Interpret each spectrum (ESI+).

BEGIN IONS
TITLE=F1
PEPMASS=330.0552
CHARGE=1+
284.047 9
273.033 30 C13H9N2O3S+
238.176 4
187.018 8
169.007 13 C6H5N2O2S+
144.044 100 C9H6NO+ (*C(=O)c1c[nH]c2ccccc12)
141.012 39 C5H5N2OS+
133.915 6
84.103 4
75.079 4
END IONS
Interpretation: Likely Indolokine A3, O=C(O)CNC(=O)c1csc(C(=O)c2c[nH]c3ccccc23)n1 (C15H11N3O4S, [M+H]+). Class: Carboxylic acids and derivatives. Elutes at 41.1 min.
Structure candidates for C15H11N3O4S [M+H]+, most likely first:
Indolokine A3, O=C(O)CNC(=O)c1csc(C(=O)c2c[nH]c3ccccc23)n1: 0.76
something else: 0.24

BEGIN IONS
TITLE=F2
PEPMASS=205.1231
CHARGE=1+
205.122 100 C13H17O2+ (precursor)
193.778 5
187.112 65 C13H15O+
170.012 5
163.111 8 C11H15O+
159.117 30 C12H15+
121.127 5
112.032 5
104.040 4
91.884 5
END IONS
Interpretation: Ion C13H17O2+, likely [M+H]+ of C13H16O2; structure open. This scan alone may not settle the call. Elutes at 41.1 min.
Structure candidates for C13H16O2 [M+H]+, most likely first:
3,7,8a-trimethyl-5,8-dihydro-4aH-naphthalene-1,4-dione, CC1=CCC2C(=O)C(C)=CC(=O)C2(C)C1: 0.12
something else: 0.88

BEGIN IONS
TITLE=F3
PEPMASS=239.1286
198.120 56
197.118 12 C11H17O3+
191.026 7
175.208 7
163.075 100 C10H11O2+
105.034 90 C7H5O+
59.050 100 C3H7O+
57.035 10
56.922 6
END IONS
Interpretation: Ion C13H19O4+, likely [M+H]+ of C13H18O4; structure open. This scan alone may not settle the call. Elutes at 41.2 min.
Structure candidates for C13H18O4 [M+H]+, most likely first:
2-[2-(2-methoxyethoxy)ethoxy]-1-phenylethanone, COCCOCCOCC(=O)c1ccccc1: 0.12
1-(2-hydroxypropoxy)propan-2-yl benzoate, CC(O)COCC(C)OC(=O)c1ccccc1: 0.08
something else: 0.80

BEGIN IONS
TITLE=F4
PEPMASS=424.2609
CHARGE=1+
424.260 19 C25H34N3O3+ (precursor)
392.233 100 C24H30N3O2+
316.190 45
300.195 57 C19H26NO2+
297.750 5
295.053 5
272.201 5 C18H26NO+
175.086 26 C10H11N2O+
145.934 5
93.045 16 C5H5N2+
END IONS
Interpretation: Ion C25H34N3O3+, likely [M+H]+ of C25H33N3O3; structure open. Elutes at 41.2 min.

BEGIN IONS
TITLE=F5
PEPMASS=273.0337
273.031 11 C13H9N2O3S+ (precursor)
270.313 4
177.158 4
149.990 4
144.044 100 C9H6NO+ (*C(=O)c1c[nH]c2ccccc12)
129.996 20 C4H4NO2S+ (*c1nc(C(=O)O)cs1)
115.010 3
111.986 7 C4H2NOS+
95.091 3
END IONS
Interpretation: Likely Indolokine A5, O=C(O)c1csc(C(=O)c2c[nH]c3ccccc23)n1 (C13H8N2O3S, [M+H]+). Class: Indoles and derivatives. Elutes at 41.3 min.
Structure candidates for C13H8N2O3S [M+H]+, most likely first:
Indolokine A5, O=C(O)c1csc(C(=O)c2c[nH]c3ccccc23)n1: 0.72
1H-indole-3-carbonyl 1,3-thiazole-4-carboxylate, O=C(OC(=O)c1c[nH]c2ccccc12)c1cscn1: 0.03
something else: 0.25

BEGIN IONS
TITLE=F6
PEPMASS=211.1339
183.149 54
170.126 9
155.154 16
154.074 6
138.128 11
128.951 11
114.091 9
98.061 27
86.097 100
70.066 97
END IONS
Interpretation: No formula scored well. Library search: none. Elutes at 41.4 min.

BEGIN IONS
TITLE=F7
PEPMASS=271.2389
271.238 14 C15H31N2O2+ (precursor)
200.201 100 C12H26NO+
109.101 14 C8H13+
66.015 7
58.997 6
57.909 6
END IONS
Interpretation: Ion C15H31N2O2+, likely [M+H]+ of C15H30N2O2; structure open. Elutes at 41.6 min.
Structure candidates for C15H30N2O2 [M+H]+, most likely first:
N-(3-amino-3-oxopropyl)dodecanamide, CCCCCCCCCCCC(=O)NCCC(N)=O: 0.14
something else: 0.86

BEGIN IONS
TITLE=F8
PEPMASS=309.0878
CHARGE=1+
309.087 65 C17H13N2O4+ (precursor)
292.192 9
291.076 14 C17H11N2O3+
192.029 100 C9H6NO4+
164.035 26 C8H6NO3+
118.066 34 C8H8N+
104.054 6
91.877 11
89.937 7
END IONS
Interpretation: Ion C17H13N2O4+, likely [M+H]+ of C17H12N2O4; structure open. Elutes at 41.7 min.

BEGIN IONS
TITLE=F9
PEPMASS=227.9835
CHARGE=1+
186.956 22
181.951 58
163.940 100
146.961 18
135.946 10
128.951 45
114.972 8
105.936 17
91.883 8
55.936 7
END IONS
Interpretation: Likely inorganic or metal-containing ion. Elutes at 41.8 min.

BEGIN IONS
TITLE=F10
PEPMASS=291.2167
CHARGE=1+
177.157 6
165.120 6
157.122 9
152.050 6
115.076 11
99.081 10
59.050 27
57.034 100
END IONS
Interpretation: Fragments with one fitting formula: 157.122 C9H17O2+, 115.076 C6H11O2+, 99.081 C6H11O+. No formula scored well. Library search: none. Elutes at 42.8 min.

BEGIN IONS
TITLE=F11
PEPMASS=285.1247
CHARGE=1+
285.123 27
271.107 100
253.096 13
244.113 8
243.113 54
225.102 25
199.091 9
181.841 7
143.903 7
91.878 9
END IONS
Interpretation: Losses from the precursor: C2H2O to 243.113. Tentative formulas, best first: C16H17N2O3+ (37% of fragment height). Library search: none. Elutes at 42.8 min.

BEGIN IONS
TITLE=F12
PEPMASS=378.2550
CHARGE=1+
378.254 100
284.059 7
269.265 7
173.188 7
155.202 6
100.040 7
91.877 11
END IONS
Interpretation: Best ion formula, uncertain: C24H32N3O+. Elutes at 42.8 min.

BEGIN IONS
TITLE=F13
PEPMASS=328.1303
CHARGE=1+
328.130 13 C17H18N3O4+ (precursor)
282.123 100 C16H16N3O2+
229.061 16 C12H9N2O3+
224.922 6
224.011 5
201.067 14 C11H9N2O2+
168.883 6
112.888 5
112.032 5
71.033 5
END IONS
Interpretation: Ion C17H18N3O4+, likely [M+H]+ of C17H17N3O4; structure open. Elutes at 42.9 min.

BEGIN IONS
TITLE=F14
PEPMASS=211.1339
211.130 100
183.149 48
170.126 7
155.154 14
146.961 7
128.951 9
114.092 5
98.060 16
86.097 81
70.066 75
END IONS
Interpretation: No formula scored well. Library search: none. Elutes at 43.2 min.

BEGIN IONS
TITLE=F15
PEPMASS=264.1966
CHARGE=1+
264.195 100 C16H26NO2+ (precursor)
246.185 94 C16H24NO+
236.201 10 C15H26NO+
133.734 7
109.613 6
64.503 5
61.770 5
60.500 5
58.559 6
53.719 5
END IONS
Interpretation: Ion C16H26NO2+, likely [M+H]+ of C16H25NO2; structure open. Elutes at 43.4 min.

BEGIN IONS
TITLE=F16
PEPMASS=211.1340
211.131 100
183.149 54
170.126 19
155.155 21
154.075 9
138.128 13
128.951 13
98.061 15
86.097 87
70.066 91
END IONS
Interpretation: No formula scored well. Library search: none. Elutes at 43.6 min.

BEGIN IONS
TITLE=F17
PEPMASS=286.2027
245.129 13
244.191 10 C13H26NO3+
240.195 24 C14H26NO2+
198.185 100 C12H24NO+
120.081 7 C8H10N+
64.093 4
57.069 5
END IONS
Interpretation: Best ion formula, uncertain: C15H28NO4+. Class: Carboxylic acids and derivatives. Elutes at 43.7 min.

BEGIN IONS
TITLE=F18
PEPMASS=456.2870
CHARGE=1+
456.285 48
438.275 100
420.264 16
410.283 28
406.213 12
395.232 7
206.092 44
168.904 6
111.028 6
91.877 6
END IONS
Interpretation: Losses from the precursor: H2O to 438.275, 2 H2O to 420.264. Tentative formulas, best first: C26H38N3O4+ (56% of fragment height). If right, neutral C26H37N3O4, [M+H]+. If C26H38N3O4+: fragment formulas: 438.275 C26H36N3O3+, 420.264 C26H34N3O2+, 395.232 C24H31N2O3+, 206.092 C10H12N3O2+. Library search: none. Elutes at 43.8 min.

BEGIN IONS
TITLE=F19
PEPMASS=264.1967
264.196 100 C16H26NO2+ (precursor)
246.185 96 C16H24NO+
236.201 6 C15H26NO+
222.185 7 C14H24NO+
188.983 6
91.883 13
89.866 7
78.961 5
END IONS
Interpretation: Ion C16H26NO2+, likely [M+H]+ of C16H25NO2; structure open. Elutes at 44.2 min.

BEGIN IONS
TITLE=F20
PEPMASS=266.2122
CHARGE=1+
266.212 80 C16H28NO2+ (precursor)
248.201 100 C16H26NO+
220.205 14
177.164 94 C13H21+
150.092 13 C9H12NO+
149.133 13 C11H17+
135.117 12 C10H15+
121.101 16 C9H13+
110.060 14 C6H8NO+
91.877 15
END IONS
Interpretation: Ion C16H28NO2+, likely [M+H]+ of C16H27NO2; structure open. Elutes at 44.2 min.

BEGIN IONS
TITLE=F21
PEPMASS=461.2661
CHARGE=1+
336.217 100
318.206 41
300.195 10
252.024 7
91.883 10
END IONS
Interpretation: Tentative formulas, best first: C25H37N2O6+ (77% of fragment height). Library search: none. Elutes at 44.4 min.

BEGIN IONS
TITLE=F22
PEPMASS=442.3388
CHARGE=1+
382.268 5
205.061 9
200.185 6
187.050 8
177.066 8
161.071 15
117.091 37 C6H13O2+
91.883 10
59.050 100 C3H7O+
57.034 6 C3H5O+
END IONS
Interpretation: Likely PPG (7), CC(O)COC(C)COC(C)COC(C)COC(C)COC(C)COC(C)CO (C21H44O8, [M+NH4]+). Class: Organooxygen compounds. Elutes at 44.4 min.
Structure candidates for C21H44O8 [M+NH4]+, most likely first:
PPG (7), CC(O)COC(C)COC(C)COC(C)COC(C)COC(C)COC(C)CO: 0.85
something else: 0.15

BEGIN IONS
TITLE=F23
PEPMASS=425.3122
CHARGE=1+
266.128 24
182.232 6
156.014 6
117.091 21 C6H13O2+
98.124 6
72.971 7
59.050 100 C3H7O+
END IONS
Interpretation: PPG (7), CC(O)COC(C)COC(C)COC(C)COC(C)COC(C)COC(C)CO; C21H44O8, [M+H]+. No standard was run. Class: Organooxygen compounds. This scan alone may not settle the call. Elutes at 44.6 min.
Structure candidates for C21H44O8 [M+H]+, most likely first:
PPG (7), CC(O)COC(C)COC(C)COC(C)COC(C)COC(C)COC(C)CO: 0.92
something else: 0.08

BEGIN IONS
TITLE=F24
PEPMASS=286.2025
245.128 16
244.190 15
240.195 27 C14H26NO2+
231.869 7
203.885 8
198.185 100 C12H24NO+
185.122 7
120.081 9 C8H10N+
91.877 9
91.000 7
END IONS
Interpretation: Best ion formula, uncertain: C15H28NO4+. Class: Carboxylic acids and derivatives. Elutes at 45.1 min.

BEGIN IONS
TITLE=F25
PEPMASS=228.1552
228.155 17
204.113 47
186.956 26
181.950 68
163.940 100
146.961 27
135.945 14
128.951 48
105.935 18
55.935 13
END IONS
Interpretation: Likely inorganic or metal-containing ion. Elutes at 45.1 min.

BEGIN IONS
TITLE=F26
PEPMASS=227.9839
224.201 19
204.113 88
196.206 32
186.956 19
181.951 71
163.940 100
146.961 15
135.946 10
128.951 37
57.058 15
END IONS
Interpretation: Likely inorganic or metal-containing ion. Elutes at 45.4 min.

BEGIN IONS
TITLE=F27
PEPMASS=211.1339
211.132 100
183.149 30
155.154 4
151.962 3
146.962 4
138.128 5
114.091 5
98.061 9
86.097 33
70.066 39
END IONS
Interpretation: No formula scored well. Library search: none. Elutes at 45.5 min.

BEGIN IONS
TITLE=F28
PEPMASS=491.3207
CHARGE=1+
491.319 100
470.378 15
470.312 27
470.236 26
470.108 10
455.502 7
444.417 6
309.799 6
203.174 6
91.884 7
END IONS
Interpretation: Ion formula C23H48NaO9+; adduct and structure open. Another ion of the same compound would help confirm this. Elutes at 45.5 min.

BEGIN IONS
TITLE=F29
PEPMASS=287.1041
241.097 100 C14H13N2O2+
152.105 6
140.034 12 C6H6NO3+
120.081 85 C8H10N+
107.884 6
91.877 11
52.896 5
END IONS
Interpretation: [M+H]+ of C15H14N2O4; best candidate, uncertain: O=C(NC(Cc1ccccc1)C(=O)O)c1ncccc1O. Class: Carboxylic acids and derivatives. Elutes at 45.6 min.
Structure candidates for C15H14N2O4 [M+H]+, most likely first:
O=C(NC(Cc1ccccc1)C(=O)O)c1ncccc1O: 0.67
something else: 0.33

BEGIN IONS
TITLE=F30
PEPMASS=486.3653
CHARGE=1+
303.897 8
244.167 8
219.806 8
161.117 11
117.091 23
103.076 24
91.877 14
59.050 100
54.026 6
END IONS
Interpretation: Fragments with one fitting formula: 161.117 C8H17O3+, 117.091 C6H13O2+, 103.076 C5H11O2+. No formula scored well. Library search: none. Elutes at 45.6 min.

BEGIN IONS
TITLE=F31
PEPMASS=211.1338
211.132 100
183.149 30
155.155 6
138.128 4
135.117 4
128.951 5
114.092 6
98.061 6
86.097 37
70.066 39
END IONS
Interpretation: Fragments with one fitting formula: 135.117 C10H15+. No formula scored well. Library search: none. Elutes at 45.9 min.

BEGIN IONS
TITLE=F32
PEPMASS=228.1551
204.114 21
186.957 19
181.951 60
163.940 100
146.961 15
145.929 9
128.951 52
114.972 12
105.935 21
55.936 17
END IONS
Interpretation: Likely inorganic or metal-containing ion. Elutes at 46.1 min.

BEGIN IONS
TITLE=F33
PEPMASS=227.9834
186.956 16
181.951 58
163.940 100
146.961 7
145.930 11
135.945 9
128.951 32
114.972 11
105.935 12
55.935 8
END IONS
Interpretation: Likely inorganic or metal-containing ion. Elutes at 46.1 min.

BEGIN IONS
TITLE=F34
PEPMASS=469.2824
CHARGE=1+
469.281 100 C26H37N4O4+ (precursor)
380.230 10
230.092 16 C12H12N3O2+
216.897 7
192.113 16 C10H14N3O+
66.907 6
59.050 16 C3H7O+
END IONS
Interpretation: Best ion formula, uncertain: C26H37N4O4+. Elutes at 46.3 min.

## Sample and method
Species: Streptomyces coelicolor
MS platform: Diones UltiMate 3000
Preparation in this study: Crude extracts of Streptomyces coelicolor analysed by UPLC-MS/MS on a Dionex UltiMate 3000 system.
Project: Streptomyces data August 2019
MassIVE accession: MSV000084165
